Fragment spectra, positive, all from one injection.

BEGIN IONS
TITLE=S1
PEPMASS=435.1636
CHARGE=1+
74.0958 18 C4H12N+
130.1568 10
167.0604 17 C11H7N2+
170.0815 9 C8H12NO3+
182.0990 10
183.0897 39 C12H11N2+
185.0683 16
186.2210 100
187.2240 43
197.1063 9 C13H13N2+
199.1208 13
202.0655 9 C15H8N+
225.1016 19 C14H13N2O+
243.1126 50 C14H15N2O2+
END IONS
Best ion formula, uncertain: C23H23N4O5+. (p = 0.77). Retention 147 s.

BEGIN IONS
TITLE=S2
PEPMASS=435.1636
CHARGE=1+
89.0584 6
120.0447 4
140.0325 7
147.0551 10 C8H7N2O+
183.0894 4 C12H11N2+
186.2215 90
187.2242 24
199.0467 4
213.0963 4
217.0595 12 C11H9N2O3+
243.1115 39 C14H15N2O2+
271.1069 100 C15H15N2O3+
288.1068 3
314.0878 4
END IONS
Likely Tryptoquivaline Q, CC1(C)NC2N(C1=O)c1ccccc1C2(O)CC(C(=O)O)n1cnc2ccccc2c1=O (C23H22N4O5, [M+H]+). Likely class: Diazanaphthalenes. (p = 0.74). Retention 146 s.
Possible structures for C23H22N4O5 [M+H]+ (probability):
- Tryptoquivaline Q, CC1(C)NC2N(C1=O)c1ccccc1C2(O)CC(C(=O)O)n1cnc2ccccc2c1=O (0.74)
- none of these (0.26)

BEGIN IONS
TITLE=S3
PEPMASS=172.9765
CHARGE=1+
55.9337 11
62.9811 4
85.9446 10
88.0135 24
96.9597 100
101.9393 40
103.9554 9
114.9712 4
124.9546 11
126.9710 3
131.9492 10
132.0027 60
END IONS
Reads as inorganic or metal-containing ion. (p = 0.80). Retention 147 s.

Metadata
Sample origin: Penicillium atrosanguineum
MS platform: 6545 Q-TOF LC/MS
Preparation in this study: Cultures grown 11 days at 25 C, extracted with methanol or diluted in acetonitrile, analysed by LC-MS on an Agilent 6545 Q-TOF.
Strain: 34669
Time: 11 days
Medium: PDB MP
Genotype: wild type
Extract: methanol 1:1
Study: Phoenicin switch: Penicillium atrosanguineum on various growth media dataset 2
